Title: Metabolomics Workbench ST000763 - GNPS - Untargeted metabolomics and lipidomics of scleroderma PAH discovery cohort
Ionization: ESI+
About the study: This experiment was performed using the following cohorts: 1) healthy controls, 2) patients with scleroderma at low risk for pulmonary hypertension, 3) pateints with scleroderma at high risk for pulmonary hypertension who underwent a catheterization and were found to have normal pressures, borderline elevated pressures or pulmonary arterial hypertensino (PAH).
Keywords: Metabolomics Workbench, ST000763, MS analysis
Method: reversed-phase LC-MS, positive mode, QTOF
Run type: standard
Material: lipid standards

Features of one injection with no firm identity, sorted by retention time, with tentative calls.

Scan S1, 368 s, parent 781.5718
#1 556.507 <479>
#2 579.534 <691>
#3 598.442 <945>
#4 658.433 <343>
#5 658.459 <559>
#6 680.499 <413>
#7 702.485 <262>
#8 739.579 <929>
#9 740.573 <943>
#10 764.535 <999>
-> Ion formula probably C45H82O8P+. Another ion of the same compound would help confirm this.

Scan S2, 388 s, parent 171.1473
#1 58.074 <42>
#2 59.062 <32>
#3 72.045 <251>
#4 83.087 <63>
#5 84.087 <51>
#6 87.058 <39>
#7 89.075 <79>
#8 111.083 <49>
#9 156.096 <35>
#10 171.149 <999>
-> No annotation.

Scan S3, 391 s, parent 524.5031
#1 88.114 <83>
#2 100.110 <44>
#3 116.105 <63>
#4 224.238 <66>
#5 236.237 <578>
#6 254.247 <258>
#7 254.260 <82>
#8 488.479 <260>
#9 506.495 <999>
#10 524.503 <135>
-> Likely the lipid Cer 33:1;O2 (C33H65NO3, [M+H]+).
Assigned peaks: 224.238 C15H30N+ | 236.237 C16H30N+ | 254.247 C16H32NO+ | 506.495 C33H64NO2+ (H2O lost) | 524.503 precursor

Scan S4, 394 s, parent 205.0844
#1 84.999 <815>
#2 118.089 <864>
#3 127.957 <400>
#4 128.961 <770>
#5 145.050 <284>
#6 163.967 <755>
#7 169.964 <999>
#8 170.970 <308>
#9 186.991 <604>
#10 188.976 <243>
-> Reads as inorganic or metal-containing ion. A better scan would help confirm this.

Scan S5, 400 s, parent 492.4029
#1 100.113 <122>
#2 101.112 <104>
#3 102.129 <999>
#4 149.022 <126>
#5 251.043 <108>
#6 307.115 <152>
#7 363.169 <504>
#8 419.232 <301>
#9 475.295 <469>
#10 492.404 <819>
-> Ion formula probably C30H54NO4+. This spectrum alone may not be enough to confirm it.

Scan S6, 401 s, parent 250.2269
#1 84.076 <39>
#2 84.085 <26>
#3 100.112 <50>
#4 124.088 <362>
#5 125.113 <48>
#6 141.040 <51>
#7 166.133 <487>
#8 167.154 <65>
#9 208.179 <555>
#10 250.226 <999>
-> C15H28N3+; most likely C15H27N3 as [M+H]+. No structure assigned.
Assigned peaks: 100.112 C6H14N+ | 124.088 C6H10N3+ | 166.133 C9H16N3+ (C6H12 lost) | 167.154 C10H19N2+ (C5H9N lost) | 250.226 precursor

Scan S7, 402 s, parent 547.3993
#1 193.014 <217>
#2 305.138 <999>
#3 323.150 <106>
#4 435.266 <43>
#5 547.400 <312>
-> C33H55O6+; most likely C33H54O6 as [M+H]+. No structure assigned.
Assigned peaks: 193.014 C9H5O5+ | 305.138 C17H21O5+ | 323.150 C17H23O6+ | 547.400 precursor
Candidates for C33H54O6 [M+H]+, with the chance of each: 30% Tris(2-ethylhexyl)trimellitate, CCCCC(CC)COC(=O)c1ccc(C(=O)OCC(CC)CCCC)c(C(=O)OCC(CC)CCCC)c1 | 15% trioctyl benzene-1,2,4-tricarboxylate, CCCCCCCCOC(=O)c1ccc(C(=O)OCCCCCCCC)c(C(=O)OCCCCCCCC)c1 | 14% tris(6-methylheptyl) benzene-1,2,4-tricarboxylate, CC(C)CCCCCOC(=O)c1ccc(C(=O)OCCCCCC(C)C)c(C(=O)OCCCCCC(C)C)c1 | 41% not listed

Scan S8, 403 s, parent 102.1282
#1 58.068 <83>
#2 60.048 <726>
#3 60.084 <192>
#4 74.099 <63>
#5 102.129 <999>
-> Ion formula probably C6H16N+.

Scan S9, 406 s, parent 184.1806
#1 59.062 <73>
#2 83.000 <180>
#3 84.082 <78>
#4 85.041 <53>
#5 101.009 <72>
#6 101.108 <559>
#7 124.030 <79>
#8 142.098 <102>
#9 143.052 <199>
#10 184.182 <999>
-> Ion formula probably C10H22N3+. Another ion of the same compound would help confirm this.

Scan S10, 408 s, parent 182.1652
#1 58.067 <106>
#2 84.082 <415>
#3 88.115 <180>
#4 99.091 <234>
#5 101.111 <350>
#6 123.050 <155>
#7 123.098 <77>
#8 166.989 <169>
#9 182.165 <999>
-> C10H20N3+; most likely C10H19N3 as [M+H]+. No structure assigned.

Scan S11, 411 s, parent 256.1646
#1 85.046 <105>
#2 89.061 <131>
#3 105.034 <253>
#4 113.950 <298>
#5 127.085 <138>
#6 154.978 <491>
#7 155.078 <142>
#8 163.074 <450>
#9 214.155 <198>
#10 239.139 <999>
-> Neutral losses: NH3 to 239.139, C2H2O to 214.155. By mass alone: 89.061 C4H9O2+.

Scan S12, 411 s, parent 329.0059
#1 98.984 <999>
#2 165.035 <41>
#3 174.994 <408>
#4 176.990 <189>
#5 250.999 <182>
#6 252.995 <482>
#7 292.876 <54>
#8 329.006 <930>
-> Ion formula probably C9H19Cl3O4P+. What was isolated is the M+2 isotope of that ion.

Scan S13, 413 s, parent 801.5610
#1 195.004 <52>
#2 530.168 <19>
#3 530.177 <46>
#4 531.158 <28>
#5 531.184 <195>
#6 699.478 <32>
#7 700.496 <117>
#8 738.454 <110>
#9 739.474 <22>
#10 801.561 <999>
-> Ion formula probably C42H83NaO10P+. Another ion of the same compound would help confirm this.

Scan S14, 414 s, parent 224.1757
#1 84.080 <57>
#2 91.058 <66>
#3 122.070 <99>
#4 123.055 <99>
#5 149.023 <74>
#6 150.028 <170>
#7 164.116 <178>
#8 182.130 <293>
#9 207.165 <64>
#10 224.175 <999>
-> Neutral losses: C3H6 to 182.130. By mass alone: 84.080 C5H10N+.

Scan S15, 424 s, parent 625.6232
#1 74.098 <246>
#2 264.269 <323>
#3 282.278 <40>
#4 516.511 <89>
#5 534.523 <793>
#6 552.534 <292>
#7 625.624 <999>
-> Candidate ion formulas, none certain: C39H81N2O3+ (42% of fragment height).

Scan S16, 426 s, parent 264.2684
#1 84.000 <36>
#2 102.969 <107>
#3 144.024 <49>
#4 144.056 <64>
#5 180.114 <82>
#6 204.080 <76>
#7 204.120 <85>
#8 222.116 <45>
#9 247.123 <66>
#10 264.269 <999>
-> Unassigned.

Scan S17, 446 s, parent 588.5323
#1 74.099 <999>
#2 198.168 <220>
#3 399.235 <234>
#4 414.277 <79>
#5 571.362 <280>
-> Composition C36H71NNaO3+; not identified further. Another ion of the same compound would help confirm this.

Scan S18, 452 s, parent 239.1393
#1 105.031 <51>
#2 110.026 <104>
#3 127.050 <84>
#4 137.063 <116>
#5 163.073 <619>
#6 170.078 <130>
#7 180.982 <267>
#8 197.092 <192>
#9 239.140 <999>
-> Ion formula probably C12H19N2O3+. Another ion of the same compound would help confirm this. Much of the strong signal is not assigned to this ion.

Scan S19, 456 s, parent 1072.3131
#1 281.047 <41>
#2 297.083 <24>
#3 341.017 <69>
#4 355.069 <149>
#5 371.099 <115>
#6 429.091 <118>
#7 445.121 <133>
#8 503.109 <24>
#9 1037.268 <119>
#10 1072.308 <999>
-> Reads as siloxane background ion.

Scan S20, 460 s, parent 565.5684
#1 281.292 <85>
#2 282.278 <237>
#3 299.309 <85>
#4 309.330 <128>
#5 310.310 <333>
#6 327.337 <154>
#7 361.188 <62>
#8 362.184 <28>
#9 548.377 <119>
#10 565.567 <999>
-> Ion formula probably C36H73N2O2+. This spectrum alone may not be enough to confirm it.
Assigned peaks: 282.278 C18H36NO+ | 310.310 C20H40NO+ | 327.337 C20H43N2O+ | 565.567 precursor
Candidates for C36H72N2O2 [M+H]+, with the chance of each: 10% N-[2-(hexadecanoylamino)ethyl]octadecanamide, CCCCCCCCCCCCCCCCCC(=O)NCCNC(=O)CCCCCCCCCCCCCCC | 4% CCCCCCCCCCCCCCCC(=O)NCCN(CC)C(=O)CCCCCCCCCCCCCCC (in silico) | 86% not listed

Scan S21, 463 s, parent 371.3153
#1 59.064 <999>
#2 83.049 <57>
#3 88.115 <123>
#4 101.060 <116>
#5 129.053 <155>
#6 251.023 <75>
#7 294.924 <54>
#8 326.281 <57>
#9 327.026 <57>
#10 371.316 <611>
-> Composition C22H43O4+; not identified further. A better scan would help confirm this.

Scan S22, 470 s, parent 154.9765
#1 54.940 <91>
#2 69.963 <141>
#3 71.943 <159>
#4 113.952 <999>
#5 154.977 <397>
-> Reads as inorganic or metal-containing ion.

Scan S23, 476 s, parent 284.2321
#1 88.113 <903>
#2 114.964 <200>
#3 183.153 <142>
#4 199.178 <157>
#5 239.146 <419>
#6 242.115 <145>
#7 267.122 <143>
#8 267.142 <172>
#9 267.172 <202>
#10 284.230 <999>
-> By mass alone: 88.113 C5H14N+.

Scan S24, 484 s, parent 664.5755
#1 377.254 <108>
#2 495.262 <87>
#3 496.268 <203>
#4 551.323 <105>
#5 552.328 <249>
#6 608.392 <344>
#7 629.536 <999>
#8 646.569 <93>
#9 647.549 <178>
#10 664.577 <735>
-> Neutral losses: NH3 to 647.549, H2O + NH3 to 629.536.

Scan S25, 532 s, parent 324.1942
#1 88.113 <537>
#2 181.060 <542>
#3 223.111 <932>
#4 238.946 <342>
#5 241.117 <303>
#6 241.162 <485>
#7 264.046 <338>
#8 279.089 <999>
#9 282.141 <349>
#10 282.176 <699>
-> No annotation.

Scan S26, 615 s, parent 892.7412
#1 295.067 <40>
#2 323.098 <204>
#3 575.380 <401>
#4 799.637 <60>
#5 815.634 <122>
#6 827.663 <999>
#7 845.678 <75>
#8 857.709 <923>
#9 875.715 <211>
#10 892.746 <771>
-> Neutral losses: NH3 to 875.715, H2O + NH3 to 857.709.

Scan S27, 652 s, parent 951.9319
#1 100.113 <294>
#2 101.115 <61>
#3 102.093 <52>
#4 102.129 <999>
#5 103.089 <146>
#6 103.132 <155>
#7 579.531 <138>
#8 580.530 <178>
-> By mass alone: 102.129 C6H16N+, 100.113 C6H14N+.

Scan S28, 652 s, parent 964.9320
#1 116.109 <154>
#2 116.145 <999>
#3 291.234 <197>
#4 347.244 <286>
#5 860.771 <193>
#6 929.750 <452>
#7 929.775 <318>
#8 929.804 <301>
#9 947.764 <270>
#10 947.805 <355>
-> Ion formula probably C61H122NO6+. A better scan would help confirm this.

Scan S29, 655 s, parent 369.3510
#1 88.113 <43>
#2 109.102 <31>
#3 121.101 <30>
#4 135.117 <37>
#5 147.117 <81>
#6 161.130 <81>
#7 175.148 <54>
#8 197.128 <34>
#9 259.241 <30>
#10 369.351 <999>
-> Ion formula probably C27H45+. A better scan would help confirm this.

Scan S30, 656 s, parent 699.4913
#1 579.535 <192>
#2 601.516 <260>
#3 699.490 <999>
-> C37H73NaO8P+; most likely C37H73O8P as [M+Na]+. No structure assigned. Class: Glycerophospholipids.
Assigned peaks: 579.535 C35H72NaO4+ | 601.516 C37H70NaO4+ (H3PO4 lost) | 699.490 precursor

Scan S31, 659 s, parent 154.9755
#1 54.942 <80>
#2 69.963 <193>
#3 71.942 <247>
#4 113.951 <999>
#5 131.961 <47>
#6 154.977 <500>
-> Reads as inorganic or metal-containing ion.

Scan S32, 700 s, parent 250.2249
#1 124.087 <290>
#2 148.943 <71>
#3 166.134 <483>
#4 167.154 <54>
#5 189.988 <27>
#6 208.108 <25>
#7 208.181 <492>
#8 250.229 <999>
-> C15H28N3+; most likely C15H27N3 as [M+H]+. No structure assigned.
Assigned peaks: 124.087 C6H10N3+ | 166.134 C9H16N3+ (C6H12 lost) | 167.154 C10H19N2+ (C5H9N lost) | 208.181 C12H22N3+ (C3H6 lost) | 250.229 precursor

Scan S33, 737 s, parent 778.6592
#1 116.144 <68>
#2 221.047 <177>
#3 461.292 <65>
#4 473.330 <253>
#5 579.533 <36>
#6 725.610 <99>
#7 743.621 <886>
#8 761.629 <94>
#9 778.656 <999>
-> Neutral losses: H2O + NH3 to 743.621. By mass alone: 116.144 C7H18N+.

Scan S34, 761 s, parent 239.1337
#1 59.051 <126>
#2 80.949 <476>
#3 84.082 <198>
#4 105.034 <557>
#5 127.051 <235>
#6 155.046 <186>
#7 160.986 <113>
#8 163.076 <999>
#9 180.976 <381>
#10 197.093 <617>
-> Not annotated.
